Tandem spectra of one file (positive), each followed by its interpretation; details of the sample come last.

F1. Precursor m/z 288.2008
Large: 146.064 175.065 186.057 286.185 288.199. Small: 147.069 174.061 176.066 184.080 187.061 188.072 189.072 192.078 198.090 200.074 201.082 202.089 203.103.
Likely calcium adduct ion: CaC17H30N+. Elutes at 7.0 min.

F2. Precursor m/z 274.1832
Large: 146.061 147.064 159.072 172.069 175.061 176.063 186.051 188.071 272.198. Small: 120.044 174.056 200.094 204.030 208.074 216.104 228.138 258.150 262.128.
Likely calcium adduct ion: CaC14H29NNa+. Elutes at 7.7 min.

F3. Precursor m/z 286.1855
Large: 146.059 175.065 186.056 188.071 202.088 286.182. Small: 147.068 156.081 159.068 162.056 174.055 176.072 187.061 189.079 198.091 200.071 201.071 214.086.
Likely calcium adduct ion: CaC15H29NNa+. Elutes at 7.8 min.

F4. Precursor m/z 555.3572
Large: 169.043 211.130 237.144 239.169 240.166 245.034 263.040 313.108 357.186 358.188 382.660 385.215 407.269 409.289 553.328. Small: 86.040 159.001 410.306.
Tentatively CCCCCCCCCC(CC(=O)O)OC(=O)CC(CCCCCCC)OC1OC(C)C(O)C(O)C1O or a related isomer (C28H52O9, [M+Na]+). A better scan would help confirm this. Elutes at 5.6 min.
Annotated peaks: m/z 409.289 C22H42NaO5+; m/z 357.186 C16H30NaO7+; m/z 237.144 C12H22NaO3+; m/z 211.130 C10H20NaO3+
Structure candidates for C28H52O9 [M+Na]+, most likely first: CCCCCCCCCC(CC(=O)O)OC(=O)CC(CCCCCCC)OC1OC(C)C(O)C(O)C1O (34%); CCCCCCCCCC(CC(=O)OC(CCCCCCC)CC(=O)O)OC1OC(C)C(O)C(O)C1O (11%); something else (55%)

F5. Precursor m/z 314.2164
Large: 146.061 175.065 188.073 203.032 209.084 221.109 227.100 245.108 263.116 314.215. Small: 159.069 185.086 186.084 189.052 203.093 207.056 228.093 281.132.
Likely metal adduct ion. A better scan would help confirm this. Elutes at 5.3 min.

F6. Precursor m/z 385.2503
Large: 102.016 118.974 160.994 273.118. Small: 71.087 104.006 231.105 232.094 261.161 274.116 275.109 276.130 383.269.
Ion formula probably C19H37N4S2+. Elutes at 7.2 min.
Annotated peaks: m/z 273.118 C11H21N4S2+; m/z 118.974 C2H3N2S2+
Structure candidates for C19H36N4S2 [M+H]+, most likely first: 6-(dioctylamino)-1H-1,3,5-triazine-2,4-dithione, CCCCCCCCN(CCCCCCCC)c1nc(=S)[nH]c(=S)[nH]1 (10%); 6-[bis(2-ethylhexyl)amino]-1H-1,3,5-triazine-2,4-dithione, CCCCC(CC)CN(CC(CC)CCCC)c1nc(=S)[nH]c(=S)[nH]1 (6%); something else (84%)

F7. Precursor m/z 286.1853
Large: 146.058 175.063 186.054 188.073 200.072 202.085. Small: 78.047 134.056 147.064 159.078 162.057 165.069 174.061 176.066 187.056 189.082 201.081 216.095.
Likely calcium adduct ion: CaC15H29NNa+. Elutes at 6.4 min.

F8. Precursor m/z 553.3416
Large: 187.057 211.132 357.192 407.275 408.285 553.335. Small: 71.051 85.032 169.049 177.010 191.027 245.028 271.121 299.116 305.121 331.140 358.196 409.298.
C28H50NaO9+; most likely C28H50O9 as [M+Na]+. No structure assigned. A better scan would help confirm this. Elutes at 5.6 min.
Annotated peaks: m/z 553.335 precursor; m/z 409.298 C24H41O5+; m/z 407.275 C22H40NaO5+; m/z 187.057 C6H12NaO5+
Structure candidates for C28H50O9 [M+Na]+, most likely first: CCCCCCC=CCC(CC(=O)OC(CCCCCCC)CC(=O)O)OC1OC(C)C(O)C(O)C1O (9%); CCCCCCCC=CC(CC(=O)O)OC(=O)CC(CCCCCCC)OC1OC(C)C(O)C(O)C1O (in silico) (9%); something else (82%)

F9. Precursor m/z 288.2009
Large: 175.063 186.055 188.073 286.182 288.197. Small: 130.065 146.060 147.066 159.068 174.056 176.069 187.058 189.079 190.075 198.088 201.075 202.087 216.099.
Likely calcium adduct ion: CaC17H30N+. Elutes at 8.0 min.

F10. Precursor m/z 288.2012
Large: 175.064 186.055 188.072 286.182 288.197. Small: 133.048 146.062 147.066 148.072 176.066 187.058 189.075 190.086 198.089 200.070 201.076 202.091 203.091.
Likely calcium adduct ion: CaC17H30N+. Elutes at 6.1 min.

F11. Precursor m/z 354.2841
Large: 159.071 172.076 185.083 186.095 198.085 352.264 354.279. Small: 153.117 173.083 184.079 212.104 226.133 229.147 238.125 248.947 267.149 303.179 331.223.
Ion formula probably C24H36NO+. A better scan would help confirm this. Elutes at 5.8 min.

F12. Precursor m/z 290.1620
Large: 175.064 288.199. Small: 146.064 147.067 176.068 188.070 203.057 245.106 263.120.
Ion formula probably C14H20N5O2+. Much of the strong signal is not assigned to this ion. Elutes at 5.2 min.

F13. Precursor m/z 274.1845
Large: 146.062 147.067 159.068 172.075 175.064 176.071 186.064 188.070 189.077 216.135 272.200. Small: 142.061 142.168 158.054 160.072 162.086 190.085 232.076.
C17H24NO2+; most likely C17H23NO2 as [M+H]+. No structure assigned. Elutes at 8.1 min.
Annotated peaks: m/z 190.085 C11H12NO2+; m/z 188.070 C11H10NO2+; m/z 176.071 C10H10NO2+; m/z 172.075 C11H10NO+
Structure candidates for C17H23NO2 [M+H]+, most likely first: 1-hydroxy-2-octylquinolin-4-one, CCCCCCCCc1cc(=O)c2ccccc2n1O (11%); 3-hydroxy-2-octyl-1H-quinolin-4-one, CCCCCCCCc1nc2ccccc2c(O)c1O (in silico) (11%); 2-heptyl-1-methoxy-4(1H)-quinolinone, CCCCCCCc1cc(=O)c2ccccc2n1OC (7%); CCCCCCCc1[nH]c2ccccc2c(=O)c1OC (in silico) (3%); something else (68%)

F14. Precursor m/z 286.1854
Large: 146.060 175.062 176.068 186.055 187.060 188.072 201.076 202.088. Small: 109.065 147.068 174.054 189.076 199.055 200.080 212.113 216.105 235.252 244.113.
Likely calcium adduct ion: CaC17H28N+. Elutes at 5.9 min.

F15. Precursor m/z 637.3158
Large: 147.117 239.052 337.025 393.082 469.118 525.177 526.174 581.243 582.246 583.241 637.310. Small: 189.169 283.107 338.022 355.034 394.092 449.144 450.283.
Ion formula probably C33H51O8P2+. Elutes at 6.2 min.
Annotated peaks: m/z 637.310 precursor; m/z 581.243 C29H43O8P2+; m/z 525.177 C25H35O8P2+; m/z 469.118 C21H27O8P2+; m/z 449.144 C19H31O8P2+; m/z 393.082 C15H23O8P2+; m/z 283.107 C14H20O4P+; m/z 147.117 C11H15+
Structure candidates for C33H50O8P2 [M+H]+, most likely first: CC(C)(C)c1ccc(OP2(=O)OCC3(CO2)COP(=O)(Oc2ccc(C(C)(C)C)cc2C(C)(C)C)OC3)c(C(C)(C)C)c1 (47%); something else (53%)

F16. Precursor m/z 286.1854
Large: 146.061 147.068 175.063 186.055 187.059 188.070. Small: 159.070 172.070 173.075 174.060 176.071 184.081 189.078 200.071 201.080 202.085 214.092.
Likely calcium adduct ion: CaC15H29NNa+. Elutes at 7.3 min.

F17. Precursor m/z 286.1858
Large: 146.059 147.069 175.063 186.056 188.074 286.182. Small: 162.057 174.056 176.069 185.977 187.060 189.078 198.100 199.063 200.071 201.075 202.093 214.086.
Likely calcium adduct ion: CaC15H29NNa+. Elutes at 6.9 min.

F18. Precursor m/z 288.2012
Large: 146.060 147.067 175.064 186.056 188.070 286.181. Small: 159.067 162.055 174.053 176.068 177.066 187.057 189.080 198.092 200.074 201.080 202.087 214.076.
Likely calcium adduct ion: CaC17H30N+. Elutes at 7.6 min.

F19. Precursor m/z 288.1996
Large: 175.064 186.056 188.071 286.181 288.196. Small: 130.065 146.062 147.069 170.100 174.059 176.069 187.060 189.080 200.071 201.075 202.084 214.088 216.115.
Likely calcium adduct ion: CaC17H30N+. Elutes at 5.5 min.

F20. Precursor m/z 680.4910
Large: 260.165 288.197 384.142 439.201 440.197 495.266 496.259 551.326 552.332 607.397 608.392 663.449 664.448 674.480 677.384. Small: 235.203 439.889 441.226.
Ion formula probably C42H67NO4P+. Elutes at 7.3 min.
Annotated peaks: m/z 664.448 C41H63NO4P+; m/z 663.449 C42H64O4P+; m/z 608.392 C37H55NO4P+; m/z 607.397 C38H56O4P+; m/z 551.326 C34H48O4P+; m/z 496.259 C29H39NO4P+; m/z 495.266 C30H40O4P+; m/z 440.197 C25H31NO4P+; m/z 439.201 C26H32O4P+; m/z 235.203 C16H27O+

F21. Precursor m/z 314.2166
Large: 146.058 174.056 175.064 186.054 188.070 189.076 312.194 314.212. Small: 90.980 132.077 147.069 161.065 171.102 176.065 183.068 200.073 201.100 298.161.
Likely metal adduct ion. Elutes at 7.4 min.

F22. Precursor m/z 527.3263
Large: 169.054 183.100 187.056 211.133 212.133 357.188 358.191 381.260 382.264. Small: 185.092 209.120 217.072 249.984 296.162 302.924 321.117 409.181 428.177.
Tentatively Rha-C10-C10, CCCCCCCC(CC(=O)O)OC(=O)CC(CCCCCCC)OC1OC(C)C(O)C(O)C1O or a related isomer (C26H48O9, [M+Na]+). A better scan would help confirm this. Elutes at 5.3 min.
Annotated peaks: m/z 381.260 C20H38NaO5+; m/z 217.072 C9H13O6+
Structure candidates for C26H48O9 [M+Na]+, most likely first: Rha-C10-C10, CCCCCCCC(CC(=O)O)OC(=O)CC(CCCCCCC)OC1OC(C)C(O)C(O)C1O (69%); CCCCCCCCC(OC(=O)CC(CCCCCCC)OC1OC(C)C(O)C(O)C1O)C(=O)O (3%); something else (28%)

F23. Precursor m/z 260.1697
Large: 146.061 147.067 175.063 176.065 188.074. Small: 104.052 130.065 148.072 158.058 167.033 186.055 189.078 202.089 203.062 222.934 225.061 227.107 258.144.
Likely calcium adduct ion: CaC15H26N+. A better scan would help confirm this. Elutes at 5.6 min.

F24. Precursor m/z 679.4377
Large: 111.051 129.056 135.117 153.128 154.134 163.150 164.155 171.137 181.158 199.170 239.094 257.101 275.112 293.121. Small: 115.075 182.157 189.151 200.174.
Tentatively CCCCCCCCCC(CC(=O)O)OC(=O)CC(CCCCCCC)OC1OC(C)C(O)C(O)C1OC1OC(C)C(O)C(O)C1O or a related isomer (C34H62O13, [M+H]+). Elutes at 5.4 min.
Annotated peaks: m/z 293.121 C12H21O8+; m/z 275.112 C12H19O7+; m/z 257.101 C12H17O6+; m/z 199.170 C12H23O2+; m/z 181.158 C12H21O+; m/z 171.137 C10H19O2+; m/z 163.150 C12H19+; m/z 153.128 C10H17O+; m/z 135.117 C10H15+; m/z 129.056 C6H9O3+; m/z 115.075 C6H11O2+
Structure candidates for C34H62O13 [M+H]+, most likely first: CCCCCCCCCC(CC(=O)O)OC(=O)CC(CCCCCCC)OC1OC(C)C(O)C(O)C1OC1OC(C)C(O)C(O)C1O (16%); CCCCCCCCCC(CC(=O)OC(CCCCCCC)CC(=O)O)OC1OC(C)C(O)C(O)C1OC1OC(C)C(O)C(O)C1O (14%); CCCCCCCCCC(CC(=O)O)OC(=O)CC(CCCCCCC)OC1OC(C)C(O)C(OC2OC(C)C(O)C(O)C2O)C1O (4%); something else (66%)

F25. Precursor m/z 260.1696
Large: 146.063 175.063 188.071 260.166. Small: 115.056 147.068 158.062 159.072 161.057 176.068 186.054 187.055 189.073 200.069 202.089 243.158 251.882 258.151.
Likely calcium adduct ion: CaC15H26N+. A better scan would help confirm this. Elutes at 6.7 min.

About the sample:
Sample origin: Pseudomonas aeruginosa
MS platform: microTOF LC
Strain: PA14
Genotype: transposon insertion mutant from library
Extract: ethyl acetate/methanol
Dataset: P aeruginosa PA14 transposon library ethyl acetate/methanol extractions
